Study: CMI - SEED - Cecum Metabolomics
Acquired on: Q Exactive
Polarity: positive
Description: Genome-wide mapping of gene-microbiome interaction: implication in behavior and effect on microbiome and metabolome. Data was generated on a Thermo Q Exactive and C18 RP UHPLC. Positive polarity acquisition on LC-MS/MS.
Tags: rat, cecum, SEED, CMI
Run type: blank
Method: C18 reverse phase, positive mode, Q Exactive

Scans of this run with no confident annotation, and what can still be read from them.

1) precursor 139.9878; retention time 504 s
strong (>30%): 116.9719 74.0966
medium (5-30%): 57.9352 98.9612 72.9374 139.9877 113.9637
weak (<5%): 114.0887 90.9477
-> Likely inorganic or metal-containing ion. A better scan would help confirm this. (p = 0.78)

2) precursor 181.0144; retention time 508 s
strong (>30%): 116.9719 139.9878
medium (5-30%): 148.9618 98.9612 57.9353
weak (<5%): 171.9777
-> Likely inorganic or metal-containing ion. (p = 0.80)

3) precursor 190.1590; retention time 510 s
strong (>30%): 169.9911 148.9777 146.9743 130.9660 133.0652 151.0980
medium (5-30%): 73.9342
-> Ion formula probably C13H20N+. A better scan would help confirm this. Much of the strong signal is not assigned to this ion.

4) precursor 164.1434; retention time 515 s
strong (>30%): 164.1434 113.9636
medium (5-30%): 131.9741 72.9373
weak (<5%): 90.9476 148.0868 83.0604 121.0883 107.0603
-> Likely inorganic or metal-containing ion. (p = 0.80)

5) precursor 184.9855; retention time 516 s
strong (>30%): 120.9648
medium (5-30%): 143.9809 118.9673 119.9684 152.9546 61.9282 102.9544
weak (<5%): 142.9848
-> Likely inorganic or metal-containing ion. (p = 0.80)

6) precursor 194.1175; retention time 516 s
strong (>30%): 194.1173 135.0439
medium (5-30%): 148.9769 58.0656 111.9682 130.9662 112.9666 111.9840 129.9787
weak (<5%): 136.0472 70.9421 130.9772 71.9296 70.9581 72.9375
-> Assigned ions: 135.0439 C8H7O2+, 58.0656 C3H8N+. C11H16NO2+; most likely C11H16NO2 as [M]+. No structure assigned. (p = 0.74).
Candidates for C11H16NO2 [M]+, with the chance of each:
- (4-carboxyphenyl)methyl-trimethylazanium, C[N+](C)(C)Cc1ccc(C(=O)O)cc1, p=0.53
- other, p=0.47

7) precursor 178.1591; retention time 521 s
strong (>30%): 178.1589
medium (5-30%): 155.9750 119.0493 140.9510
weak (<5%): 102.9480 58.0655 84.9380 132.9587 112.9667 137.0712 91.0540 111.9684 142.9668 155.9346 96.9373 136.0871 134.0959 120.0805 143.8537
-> The ion is C12H20N+. A better scan would help confirm this.

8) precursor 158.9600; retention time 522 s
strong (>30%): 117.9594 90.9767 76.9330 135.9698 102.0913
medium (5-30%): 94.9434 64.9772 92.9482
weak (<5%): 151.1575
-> Likely inorganic or metal-containing ion. (p = 0.80)

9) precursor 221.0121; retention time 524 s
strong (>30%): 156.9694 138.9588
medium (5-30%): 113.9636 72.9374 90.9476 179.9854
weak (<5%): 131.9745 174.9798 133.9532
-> Likely inorganic or metal-containing ion. (p = 0.80)

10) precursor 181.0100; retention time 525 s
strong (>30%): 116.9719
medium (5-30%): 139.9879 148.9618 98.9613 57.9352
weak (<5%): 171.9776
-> Likely inorganic or metal-containing ion. (p = 0.80)

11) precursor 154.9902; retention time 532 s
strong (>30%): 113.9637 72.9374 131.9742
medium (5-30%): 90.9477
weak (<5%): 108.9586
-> Likely inorganic or metal-containing ion. (p = 0.80)

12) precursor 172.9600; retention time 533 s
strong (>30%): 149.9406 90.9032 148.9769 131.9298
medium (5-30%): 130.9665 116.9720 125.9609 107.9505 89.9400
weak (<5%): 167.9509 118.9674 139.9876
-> Likely inorganic or metal-containing ion. (p = 0.80)

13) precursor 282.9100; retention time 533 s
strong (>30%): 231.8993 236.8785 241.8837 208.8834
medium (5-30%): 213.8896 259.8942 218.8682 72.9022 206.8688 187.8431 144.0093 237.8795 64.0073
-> Likely inorganic or metal-containing ion. (p = 0.80)

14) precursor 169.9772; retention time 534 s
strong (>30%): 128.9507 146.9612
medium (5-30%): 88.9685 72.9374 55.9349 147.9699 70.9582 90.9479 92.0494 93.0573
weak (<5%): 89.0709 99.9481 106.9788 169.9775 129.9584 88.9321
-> Likely inorganic or metal-containing ion. (p = 0.80)

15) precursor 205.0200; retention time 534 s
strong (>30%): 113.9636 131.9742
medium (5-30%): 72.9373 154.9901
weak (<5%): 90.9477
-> Likely inorganic or metal-containing ion. (p = 0.80)

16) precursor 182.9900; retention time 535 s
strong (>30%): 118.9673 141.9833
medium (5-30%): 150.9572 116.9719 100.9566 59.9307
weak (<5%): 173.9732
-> Likely inorganic or metal-containing ion. (p = 0.80)

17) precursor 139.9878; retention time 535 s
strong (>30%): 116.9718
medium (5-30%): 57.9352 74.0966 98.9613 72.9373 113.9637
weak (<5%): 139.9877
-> Likely inorganic or metal-containing ion. (p = 0.80)

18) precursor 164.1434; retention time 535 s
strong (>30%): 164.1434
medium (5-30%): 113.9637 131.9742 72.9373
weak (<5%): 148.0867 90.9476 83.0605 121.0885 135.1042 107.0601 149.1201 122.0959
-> Likely inorganic or metal-containing ion. A better scan would help confirm this. (p = 0.78)

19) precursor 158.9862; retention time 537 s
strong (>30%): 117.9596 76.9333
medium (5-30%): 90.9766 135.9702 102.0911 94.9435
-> Likely inorganic or metal-containing ion. (p = 0.80)
